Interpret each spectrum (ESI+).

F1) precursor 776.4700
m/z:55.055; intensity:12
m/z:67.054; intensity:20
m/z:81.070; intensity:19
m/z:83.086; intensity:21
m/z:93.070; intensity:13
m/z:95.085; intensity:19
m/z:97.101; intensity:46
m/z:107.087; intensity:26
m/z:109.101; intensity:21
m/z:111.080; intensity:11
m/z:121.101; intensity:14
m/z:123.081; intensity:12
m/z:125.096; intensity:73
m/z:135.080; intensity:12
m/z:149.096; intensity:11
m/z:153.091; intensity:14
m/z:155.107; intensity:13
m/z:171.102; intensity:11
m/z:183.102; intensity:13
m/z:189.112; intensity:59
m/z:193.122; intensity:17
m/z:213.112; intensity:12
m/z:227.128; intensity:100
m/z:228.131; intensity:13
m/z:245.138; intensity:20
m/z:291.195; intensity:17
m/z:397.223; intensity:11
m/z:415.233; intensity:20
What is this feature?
Fragments with one fitting formula: 109.101 C8H13+, 107.087 C8H11+, 97.101 C7H13+, 95.085 C7H11+, 93.070 C7H9+, 83.086 C6H11+, 81.070 C6H9+, 67.054 C5H7+, 55.055 C4H7+. Elutes at 305 s.

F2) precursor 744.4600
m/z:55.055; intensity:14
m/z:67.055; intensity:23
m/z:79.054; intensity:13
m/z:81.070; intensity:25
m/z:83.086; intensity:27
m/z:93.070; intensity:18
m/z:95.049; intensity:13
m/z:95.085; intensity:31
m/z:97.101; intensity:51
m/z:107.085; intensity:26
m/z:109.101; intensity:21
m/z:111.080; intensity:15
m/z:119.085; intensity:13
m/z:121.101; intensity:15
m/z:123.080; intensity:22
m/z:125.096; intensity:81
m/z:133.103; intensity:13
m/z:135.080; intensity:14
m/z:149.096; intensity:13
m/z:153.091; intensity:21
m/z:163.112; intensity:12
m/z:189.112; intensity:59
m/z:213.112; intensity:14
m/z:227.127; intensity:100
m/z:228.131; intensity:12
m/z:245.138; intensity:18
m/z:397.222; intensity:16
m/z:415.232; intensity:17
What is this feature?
Fragments with one fitting formula: 119.085 C9H11+, 109.101 C8H13+, 107.085 C8H11+, 97.101 C7H13+, 95.085 C7H11+, 93.070 C7H9+, 83.086 C6H11+, 81.070 C6H9+, 79.054 C6H7+, 67.055 C5H7+, 55.055 C4H7+. Elutes at 305 s.

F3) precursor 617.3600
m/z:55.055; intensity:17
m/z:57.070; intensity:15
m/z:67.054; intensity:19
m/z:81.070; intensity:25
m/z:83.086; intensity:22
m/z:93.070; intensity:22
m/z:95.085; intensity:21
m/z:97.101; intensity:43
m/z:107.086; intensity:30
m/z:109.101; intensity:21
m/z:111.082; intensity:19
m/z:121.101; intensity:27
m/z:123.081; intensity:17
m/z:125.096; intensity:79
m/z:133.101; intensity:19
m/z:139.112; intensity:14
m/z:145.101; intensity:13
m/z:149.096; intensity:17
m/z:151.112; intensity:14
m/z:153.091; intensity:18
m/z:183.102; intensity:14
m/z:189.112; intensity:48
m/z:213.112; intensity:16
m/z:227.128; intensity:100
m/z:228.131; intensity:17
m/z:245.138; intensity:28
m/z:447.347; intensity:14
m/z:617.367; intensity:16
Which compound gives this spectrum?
Fragments with one fitting formula: 145.101 C11H13+, 133.101 C10H13+, 111.082 C7H11O+, 109.101 C8H13+, 107.086 C8H11+, 97.101 C7H13+, 95.085 C7H11+, 93.070 C7H9+, 83.086 C6H11+, 81.070 C6H9+, 67.054 C5H7+, 57.070 C4H9+, 55.055 C4H7+. Elutes at 306 s.

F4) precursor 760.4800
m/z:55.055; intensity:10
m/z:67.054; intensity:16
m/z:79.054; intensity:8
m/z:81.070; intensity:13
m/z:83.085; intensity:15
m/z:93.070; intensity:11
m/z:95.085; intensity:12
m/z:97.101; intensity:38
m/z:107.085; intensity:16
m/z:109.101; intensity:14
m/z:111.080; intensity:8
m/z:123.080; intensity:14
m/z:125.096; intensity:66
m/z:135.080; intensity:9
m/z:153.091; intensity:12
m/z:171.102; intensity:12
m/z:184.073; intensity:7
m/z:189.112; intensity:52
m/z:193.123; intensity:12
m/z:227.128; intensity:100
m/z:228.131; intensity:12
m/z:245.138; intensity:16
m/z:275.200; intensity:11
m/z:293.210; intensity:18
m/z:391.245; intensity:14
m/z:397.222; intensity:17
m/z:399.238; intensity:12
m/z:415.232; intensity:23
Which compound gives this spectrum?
C39H70NO13+; most likely C39H66O13 as [M+NH4]+. No structure assigned. A better scan would help confirm this. Estimated probability 0.73. Elutes at 306 s.
Assigned peaks: 55.055 C4H7+ | 67.054 C5H7+ | 79.054 C6H7+ | 81.070 C6H9+ | 83.085 C6H11+ | 93.070 C7H9+ | 95.085 C7H11+ | 97.101 C7H13+ | 107.085 C8H11+ | 109.101 C8H13+ | 111.080 C7H11O+ | 153.091 C9H13O2+ | 171.102 C9H15O3+ | 189.112 C9H17O4+ | 193.123 C12H17O2+ | 227.128 C12H19O4+ | 245.138 C12H21O5+ | 275.200 C18H27O2+ | 293.210 C18H29O3+ | 397.222 C21H33O7+ | 399.238 C21H35O7+ | 415.232 C21H35O8+

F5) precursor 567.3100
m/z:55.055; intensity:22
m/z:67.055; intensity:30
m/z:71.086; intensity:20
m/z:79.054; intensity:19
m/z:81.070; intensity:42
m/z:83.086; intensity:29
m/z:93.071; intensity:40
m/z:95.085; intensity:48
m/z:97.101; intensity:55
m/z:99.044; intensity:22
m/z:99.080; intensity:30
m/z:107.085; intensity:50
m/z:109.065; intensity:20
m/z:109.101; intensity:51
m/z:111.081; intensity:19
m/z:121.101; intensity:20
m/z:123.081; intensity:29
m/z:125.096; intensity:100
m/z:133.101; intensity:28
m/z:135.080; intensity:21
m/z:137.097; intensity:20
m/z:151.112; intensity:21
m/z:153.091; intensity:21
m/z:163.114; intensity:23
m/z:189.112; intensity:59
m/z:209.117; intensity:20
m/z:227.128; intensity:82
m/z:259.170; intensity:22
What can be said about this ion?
Best ion formula, uncertain: C28H48NaO10+. A better scan would help confirm this. Estimated probability 0.51. Elutes at 306 s.
Assigned peaks: 55.055 C4H7+ | 67.055 C5H7+ | 71.086 C5H11+ | 79.054 C6H7+ | 81.070 C6H9+ | 83.086 C6H11+ | 93.071 C7H9+ | 95.085 C7H11+ | 97.101 C7H13+ | 99.044 C5H7O2+ | 99.080 C6H11O+ | 107.085 C8H11+ | 109.065 C7H9O+ | 109.101 C8H13+ | 111.081 C7H11O+ | 133.101 C10H13+ | 137.097 C9H13O+ | 151.112 C10H15O+ | 153.091 C9H13O2+ | 189.112 C9H17O4+ | 209.117 C12H17O3+ | 227.128 C12H19O4+ | 259.170 C17H23O2+

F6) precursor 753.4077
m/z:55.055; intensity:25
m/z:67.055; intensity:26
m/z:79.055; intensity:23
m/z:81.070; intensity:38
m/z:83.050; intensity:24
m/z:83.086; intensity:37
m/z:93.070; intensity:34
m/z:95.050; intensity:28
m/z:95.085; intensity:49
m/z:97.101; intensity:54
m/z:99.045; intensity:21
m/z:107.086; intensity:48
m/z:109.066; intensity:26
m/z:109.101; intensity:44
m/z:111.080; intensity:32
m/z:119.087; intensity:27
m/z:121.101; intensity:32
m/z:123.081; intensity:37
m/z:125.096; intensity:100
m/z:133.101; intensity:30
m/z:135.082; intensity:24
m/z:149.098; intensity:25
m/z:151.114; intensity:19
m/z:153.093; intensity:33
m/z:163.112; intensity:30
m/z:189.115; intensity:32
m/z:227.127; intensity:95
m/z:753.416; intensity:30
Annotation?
Fragments with one fitting formula: 133.101 C10H13+, 119.087 C9H11+, 109.101 C8H13+, 107.086 C8H11+, 99.045 C5H7O2+, 97.101 C7H13+, 95.085 C7H11+, 95.050 C6H7O+, 93.070 C7H9+, 83.086 C6H11+, 83.050 C5H7O+, 81.070 C6H9+, 79.055 C6H7+, 67.055 C5H7+, 55.055 C4H7+. Elutes at 306 s.

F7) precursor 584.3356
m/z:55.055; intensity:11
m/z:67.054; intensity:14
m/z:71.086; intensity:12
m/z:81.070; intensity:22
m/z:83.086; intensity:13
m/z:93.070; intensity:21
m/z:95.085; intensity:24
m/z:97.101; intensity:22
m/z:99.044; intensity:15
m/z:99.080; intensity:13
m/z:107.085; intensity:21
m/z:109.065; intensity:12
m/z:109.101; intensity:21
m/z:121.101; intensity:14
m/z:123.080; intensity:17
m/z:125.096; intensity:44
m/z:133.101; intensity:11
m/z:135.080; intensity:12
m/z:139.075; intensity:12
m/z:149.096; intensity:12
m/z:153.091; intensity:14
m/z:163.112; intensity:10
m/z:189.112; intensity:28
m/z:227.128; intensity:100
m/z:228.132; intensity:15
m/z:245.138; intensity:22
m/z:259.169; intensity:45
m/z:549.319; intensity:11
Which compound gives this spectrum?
Formula candidates: C37H46NO5+ (score 0.14, explains 96%). Fragments with one fitting formula: 133.101 C10H13+, 109.101 C8H13+, 107.085 C8H11+, 97.101 C7H13+, 95.085 C7H11+, 93.070 C7H9+, 83.086 C6H11+, 81.070 C6H9+, 71.086 C5H11+, 67.054 C5H7+, 55.055 C4H7+. Elutes at 306 s.

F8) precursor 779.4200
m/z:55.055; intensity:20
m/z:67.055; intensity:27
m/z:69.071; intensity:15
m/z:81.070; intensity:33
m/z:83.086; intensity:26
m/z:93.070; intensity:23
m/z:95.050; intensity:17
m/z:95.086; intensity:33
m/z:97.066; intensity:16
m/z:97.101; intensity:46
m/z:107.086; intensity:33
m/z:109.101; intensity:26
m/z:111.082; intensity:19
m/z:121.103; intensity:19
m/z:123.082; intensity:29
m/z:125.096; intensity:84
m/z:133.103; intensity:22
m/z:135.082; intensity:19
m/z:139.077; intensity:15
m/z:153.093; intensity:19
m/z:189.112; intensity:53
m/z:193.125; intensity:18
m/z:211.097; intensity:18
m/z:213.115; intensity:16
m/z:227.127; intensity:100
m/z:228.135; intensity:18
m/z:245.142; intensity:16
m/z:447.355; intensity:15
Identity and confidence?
Fragments with one fitting formula: 109.101 C8H13+, 107.086 C8H11+, 97.101 C7H13+, 97.066 C6H9O+, 95.086 C7H11+, 95.050 C6H7O+, 93.070 C7H9+, 83.086 C6H11+, 81.070 C6H9+, 69.071 C5H9+, 67.055 C5H7+, 55.055 C4H7+. Elutes at 306 s.

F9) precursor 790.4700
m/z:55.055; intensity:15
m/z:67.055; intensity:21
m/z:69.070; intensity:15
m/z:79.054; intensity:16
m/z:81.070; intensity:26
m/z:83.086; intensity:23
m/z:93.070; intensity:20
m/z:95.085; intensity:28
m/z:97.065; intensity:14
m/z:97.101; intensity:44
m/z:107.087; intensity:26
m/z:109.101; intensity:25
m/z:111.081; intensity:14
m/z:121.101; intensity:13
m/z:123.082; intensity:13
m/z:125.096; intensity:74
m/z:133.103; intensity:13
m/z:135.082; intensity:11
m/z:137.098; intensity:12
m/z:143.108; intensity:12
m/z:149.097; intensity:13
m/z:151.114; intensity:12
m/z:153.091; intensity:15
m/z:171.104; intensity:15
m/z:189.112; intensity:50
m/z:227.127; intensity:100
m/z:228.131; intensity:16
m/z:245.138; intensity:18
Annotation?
Fragments with one fitting formula: 109.101 C8H13+, 107.087 C8H11+, 97.101 C7H13+, 95.085 C7H11+, 93.070 C7H9+, 83.086 C6H11+, 81.070 C6H9+, 79.054 C6H7+, 69.070 C5H9+, 67.055 C5H7+, 55.055 C4H7+. Elutes at 307 s.

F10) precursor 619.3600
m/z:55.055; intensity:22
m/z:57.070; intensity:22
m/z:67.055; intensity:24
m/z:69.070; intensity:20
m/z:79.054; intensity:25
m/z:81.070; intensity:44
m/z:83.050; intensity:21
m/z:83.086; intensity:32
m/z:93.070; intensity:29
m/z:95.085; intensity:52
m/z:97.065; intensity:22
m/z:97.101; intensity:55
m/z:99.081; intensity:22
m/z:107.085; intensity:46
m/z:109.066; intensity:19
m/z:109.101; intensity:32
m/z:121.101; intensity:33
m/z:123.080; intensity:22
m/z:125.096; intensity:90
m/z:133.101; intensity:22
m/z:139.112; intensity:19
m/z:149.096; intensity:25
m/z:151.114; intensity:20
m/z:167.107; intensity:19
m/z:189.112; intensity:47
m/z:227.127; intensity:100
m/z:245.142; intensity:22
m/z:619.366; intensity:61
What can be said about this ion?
Formula candidates: C38H51O7+ (score 0.15, explains 96%). Fragments with one fitting formula: 133.101 C10H13+, 109.101 C8H13+, 109.066 C7H9O+, 107.085 C8H11+, 99.081 C6H11O+, 97.101 C7H13+, 95.085 C7H11+, 93.070 C7H9+, 83.086 C6H11+, 83.050 C5H7O+, 81.070 C6H9+, 79.054 C6H7+, 69.070 C5H9+, 67.055 C5H7+, 57.070 C4H9+, 55.055 C4H7+. Elutes at 307 s.

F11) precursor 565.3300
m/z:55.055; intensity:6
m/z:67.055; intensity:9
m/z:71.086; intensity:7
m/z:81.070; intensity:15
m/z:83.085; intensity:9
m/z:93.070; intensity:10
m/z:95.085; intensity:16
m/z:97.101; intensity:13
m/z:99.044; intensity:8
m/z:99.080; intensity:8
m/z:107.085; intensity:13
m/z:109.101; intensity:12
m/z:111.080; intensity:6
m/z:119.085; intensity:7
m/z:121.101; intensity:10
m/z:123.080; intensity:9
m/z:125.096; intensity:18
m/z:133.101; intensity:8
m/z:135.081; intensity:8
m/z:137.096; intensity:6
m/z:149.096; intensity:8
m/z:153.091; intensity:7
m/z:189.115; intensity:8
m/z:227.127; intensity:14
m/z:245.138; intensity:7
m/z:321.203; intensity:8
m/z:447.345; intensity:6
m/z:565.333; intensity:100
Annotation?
Fragments with one fitting formula: 133.101 C10H13+, 119.085 C9H11+, 109.101 C8H13+, 107.085 C8H11+, 97.101 C7H13+, 95.085 C7H11+, 93.070 C7H9+, 83.085 C6H11+, 81.070 C6H9+, 71.086 C5H11+, 67.055 C5H7+, 55.055 C4H7+. Elutes at 307 s.

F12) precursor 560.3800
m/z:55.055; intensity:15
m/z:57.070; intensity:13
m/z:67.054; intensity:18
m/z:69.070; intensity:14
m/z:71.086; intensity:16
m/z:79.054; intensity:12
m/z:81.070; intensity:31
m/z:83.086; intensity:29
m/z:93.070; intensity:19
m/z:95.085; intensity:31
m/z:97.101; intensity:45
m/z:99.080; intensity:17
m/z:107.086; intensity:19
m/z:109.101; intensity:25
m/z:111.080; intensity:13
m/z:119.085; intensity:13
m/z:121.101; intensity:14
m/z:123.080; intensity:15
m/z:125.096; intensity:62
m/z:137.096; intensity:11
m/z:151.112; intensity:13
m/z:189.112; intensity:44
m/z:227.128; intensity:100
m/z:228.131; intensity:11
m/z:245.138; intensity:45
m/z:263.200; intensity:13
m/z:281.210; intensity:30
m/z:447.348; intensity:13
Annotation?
Formula candidates: C29H54NO9+ (score 0.36, explains 100%). Fragments with one fitting formula: 119.085 C9H11+, 109.101 C8H13+, 107.086 C8H11+, 97.101 C7H13+, 95.085 C7H11+, 93.070 C7H9+, 83.086 C6H11+, 81.070 C6H9+, 79.054 C6H7+, 71.086 C5H11+, 69.070 C5H9+, 67.054 C5H7+, 57.070 C4H9+, 55.055 C4H7+. Elutes at 308 s.

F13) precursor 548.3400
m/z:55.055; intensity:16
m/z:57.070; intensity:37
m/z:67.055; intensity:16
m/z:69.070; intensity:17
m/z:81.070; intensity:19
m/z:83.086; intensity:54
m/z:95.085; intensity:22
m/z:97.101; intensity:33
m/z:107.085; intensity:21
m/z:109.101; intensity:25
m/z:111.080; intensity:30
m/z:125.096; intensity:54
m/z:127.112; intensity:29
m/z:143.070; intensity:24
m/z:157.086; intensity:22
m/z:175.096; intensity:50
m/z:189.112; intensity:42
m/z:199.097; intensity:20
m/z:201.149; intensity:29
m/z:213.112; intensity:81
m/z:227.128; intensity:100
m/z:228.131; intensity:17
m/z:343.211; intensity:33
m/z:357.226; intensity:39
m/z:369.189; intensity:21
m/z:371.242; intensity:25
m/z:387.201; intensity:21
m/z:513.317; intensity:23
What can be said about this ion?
[M+NH4]+ of C27H46O10; a weak lead is CCCCCCCC(=O)OCC(COC(=O)CCC(=O)OC(C)CC(=O)O)OC(=O)CCCCCCC or something close to it. Estimated probability 0.51. Elutes at 308 s.
Assigned peaks: 55.055 C4H7+ | 57.070 C4H9+ | 67.055 C5H7+ | 69.070 C5H9+ | 81.070 C6H9+ | 83.086 C6H11+ | 95.085 C7H11+ | 97.101 C7H13+ | 107.085 C8H11+ | 109.101 C8H13+ | 111.080 C7H11O+ | 127.112 C8H15O+ | 143.070 C7H11O3+ | 157.086 C8H13O3+ | 175.096 C8H15O4+ | 189.112 C9H17O4+ | 199.097 C10H15O4+ | 201.149 C11H21O3+ | 213.112 C11H17O4+ | 227.128 C12H19O4+ | 343.211 C18H31O6+ | 357.226 C19H33O6+ | 371.242 C20H35O6+ | 387.201 C19H31O8+

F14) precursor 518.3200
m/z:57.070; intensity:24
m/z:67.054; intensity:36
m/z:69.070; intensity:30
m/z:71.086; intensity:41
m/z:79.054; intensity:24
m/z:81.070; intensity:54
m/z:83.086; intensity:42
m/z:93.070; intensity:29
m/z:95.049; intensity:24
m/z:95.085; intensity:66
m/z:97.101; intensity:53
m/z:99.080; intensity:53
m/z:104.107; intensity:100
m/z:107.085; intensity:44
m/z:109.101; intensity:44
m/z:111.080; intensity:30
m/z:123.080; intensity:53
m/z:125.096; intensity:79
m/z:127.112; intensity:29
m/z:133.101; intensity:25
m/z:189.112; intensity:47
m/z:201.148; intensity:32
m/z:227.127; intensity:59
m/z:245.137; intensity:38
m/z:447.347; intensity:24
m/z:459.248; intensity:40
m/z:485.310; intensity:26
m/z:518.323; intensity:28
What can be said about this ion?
Best ion formula, uncertain: C24H50NNaO7P+. This ion alone may not settle the call. Estimated probability 0.63. Elutes at 308 s.
Assigned peaks: 57.070 C4H9+ | 67.054 C5H7+ | 69.070 C5H9+ | 71.086 C5H11+ | 79.054 C6H7+ | 81.070 C6H9+ | 83.086 C6H11+ | 93.070 C7H9+ | 95.049 C6H7O+ | 95.085 C7H11+ | 97.101 C7H13+ | 99.080 C6H11O+ | 104.107 C5H14NO+ | 107.085 C8H11+ | 109.101 C8H13+ | 111.080 C7H11O+ | 127.112 C8H15O+ | 133.101 C10H13+ | 189.112 C9H17O4+ | 201.148 C11H21O3+ | 227.127 C12H19O4+ | 459.248 C21H41NaO7P+ loss of C3H9N | 518.323 precursor

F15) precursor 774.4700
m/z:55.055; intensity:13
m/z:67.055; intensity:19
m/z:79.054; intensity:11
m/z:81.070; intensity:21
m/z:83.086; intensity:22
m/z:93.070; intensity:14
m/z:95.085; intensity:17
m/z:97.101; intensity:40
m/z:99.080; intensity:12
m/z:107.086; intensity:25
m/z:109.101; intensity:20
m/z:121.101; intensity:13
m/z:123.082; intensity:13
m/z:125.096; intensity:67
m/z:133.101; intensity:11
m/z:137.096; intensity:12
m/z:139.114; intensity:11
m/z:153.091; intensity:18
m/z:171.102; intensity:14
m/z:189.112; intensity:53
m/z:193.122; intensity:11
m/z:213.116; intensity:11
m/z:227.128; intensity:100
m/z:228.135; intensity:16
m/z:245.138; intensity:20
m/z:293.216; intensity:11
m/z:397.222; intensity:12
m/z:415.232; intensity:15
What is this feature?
Fragments with one fitting formula: 133.101 C10H13+, 109.101 C8H13+, 107.086 C8H11+, 97.101 C7H13+, 95.085 C7H11+, 93.070 C7H9+, 83.086 C6H11+, 81.070 C6H9+, 79.054 C6H7+, 67.055 C5H7+, 55.055 C4H7+. Elutes at 308 s.

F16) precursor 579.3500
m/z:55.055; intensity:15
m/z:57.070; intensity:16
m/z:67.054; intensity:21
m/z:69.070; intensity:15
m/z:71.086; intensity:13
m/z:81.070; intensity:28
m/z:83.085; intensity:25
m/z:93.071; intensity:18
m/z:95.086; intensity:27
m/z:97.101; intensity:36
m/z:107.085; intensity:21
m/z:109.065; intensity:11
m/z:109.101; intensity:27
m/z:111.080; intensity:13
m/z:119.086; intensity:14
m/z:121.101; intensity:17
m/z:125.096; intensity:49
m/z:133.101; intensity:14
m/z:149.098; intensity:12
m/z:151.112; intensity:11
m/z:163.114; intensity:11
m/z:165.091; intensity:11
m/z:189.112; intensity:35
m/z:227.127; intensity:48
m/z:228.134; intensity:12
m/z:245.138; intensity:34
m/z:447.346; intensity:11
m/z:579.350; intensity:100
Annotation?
Formula candidates: C32H51O9+ (score 0.14, explains 100%). Fragments with one fitting formula: 133.101 C10H13+, 119.086 C9H11+, 109.101 C8H13+, 107.085 C8H11+, 97.101 C7H13+, 95.086 C7H11+, 93.071 C7H9+, 83.085 C6H11+, 81.070 C6H9+, 71.086 C5H11+, 69.070 C5H9+, 67.054 C5H7+, 57.070 C4H9+, 55.055 C4H7+. Elutes at 309 s.

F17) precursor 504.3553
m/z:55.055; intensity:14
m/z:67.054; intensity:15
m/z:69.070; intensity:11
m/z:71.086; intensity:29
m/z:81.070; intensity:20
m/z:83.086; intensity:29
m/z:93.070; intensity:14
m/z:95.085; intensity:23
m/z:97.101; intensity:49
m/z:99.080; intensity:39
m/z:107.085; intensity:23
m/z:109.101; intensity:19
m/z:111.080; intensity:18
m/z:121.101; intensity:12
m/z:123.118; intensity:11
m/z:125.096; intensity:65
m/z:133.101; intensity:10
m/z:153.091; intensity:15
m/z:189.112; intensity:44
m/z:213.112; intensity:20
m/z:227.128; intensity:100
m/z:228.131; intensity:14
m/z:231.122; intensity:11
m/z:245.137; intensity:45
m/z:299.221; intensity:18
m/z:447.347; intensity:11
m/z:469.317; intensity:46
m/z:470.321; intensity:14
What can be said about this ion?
Best ion formula, uncertain: C26H50NO8+. Elutes at 309 s.
Assigned peaks: 55.055 C4H7+ | 67.054 C5H7+ | 69.070 C5H9+ | 71.086 C5H11+ | 81.070 C6H9+ | 83.086 C6H11+ | 93.070 C7H9+ | 95.085 C7H11+ | 97.101 C7H13+ | 99.080 C6H11O+ | 107.085 C8H11+ | 109.101 C8H13+ | 111.080 C7H11O+ | 133.101 C10H13+ | 153.091 C9H13O2+ | 189.112 C9H17O4+ | 213.112 C11H17O4+ | 227.128 C12H19O4+ | 231.122 C11H19O5+ | 245.137 C12H21O5+ | 299.221 C17H31O4+ | 469.317 C26H45O7+ loss of H2O + NH3

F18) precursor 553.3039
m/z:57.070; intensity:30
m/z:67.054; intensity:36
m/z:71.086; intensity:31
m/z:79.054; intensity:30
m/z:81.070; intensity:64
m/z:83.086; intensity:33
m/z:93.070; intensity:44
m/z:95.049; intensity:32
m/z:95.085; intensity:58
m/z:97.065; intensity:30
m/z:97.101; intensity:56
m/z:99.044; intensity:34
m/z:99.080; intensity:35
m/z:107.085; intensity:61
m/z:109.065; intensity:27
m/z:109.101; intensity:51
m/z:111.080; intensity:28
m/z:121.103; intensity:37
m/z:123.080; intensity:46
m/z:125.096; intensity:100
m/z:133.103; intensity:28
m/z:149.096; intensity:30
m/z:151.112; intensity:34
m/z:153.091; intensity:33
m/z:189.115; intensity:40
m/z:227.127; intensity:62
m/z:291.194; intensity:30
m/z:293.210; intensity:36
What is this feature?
Fragments with one fitting formula: 109.101 C8H13+, 107.085 C8H11+, 97.101 C7H13+, 95.085 C7H11+, 93.070 C7H9+, 83.086 C6H11+, 81.070 C6H9+, 79.054 C6H7+, 71.086 C5H11+, 67.054 C5H7+, 57.070 C4H9+. Elutes at 309 s.

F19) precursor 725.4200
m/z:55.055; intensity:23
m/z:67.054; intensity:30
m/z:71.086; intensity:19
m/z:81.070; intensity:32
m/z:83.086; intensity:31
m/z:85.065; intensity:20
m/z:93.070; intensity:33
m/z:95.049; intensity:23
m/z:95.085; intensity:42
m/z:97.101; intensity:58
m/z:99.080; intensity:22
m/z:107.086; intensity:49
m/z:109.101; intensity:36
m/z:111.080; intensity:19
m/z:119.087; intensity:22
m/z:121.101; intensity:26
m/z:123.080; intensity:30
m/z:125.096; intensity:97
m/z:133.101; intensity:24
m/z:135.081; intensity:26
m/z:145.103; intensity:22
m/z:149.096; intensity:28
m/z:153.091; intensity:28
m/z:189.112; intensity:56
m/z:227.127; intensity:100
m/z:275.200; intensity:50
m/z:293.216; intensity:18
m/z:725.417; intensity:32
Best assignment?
Formula candidates: C49H57O5+ (score 0.09, explains 100%). Fragments with one fitting formula: 133.101 C10H13+, 109.101 C8H13+, 107.086 C8H11+, 97.101 C7H13+, 95.085 C7H11+, 93.070 C7H9+, 83.086 C6H11+, 81.070 C6H9+, 71.086 C5H11+, 67.054 C5H7+, 55.055 C4H7+. Elutes at 310 s.

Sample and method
Organism: Homo sapiens
Instrument: Q Exactive
Preparation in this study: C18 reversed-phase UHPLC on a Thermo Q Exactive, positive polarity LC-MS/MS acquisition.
This injection: material: feces; method: C18 RP-UHPLC, positive mode, Q Exactive
Data set: ONR HumanStudy
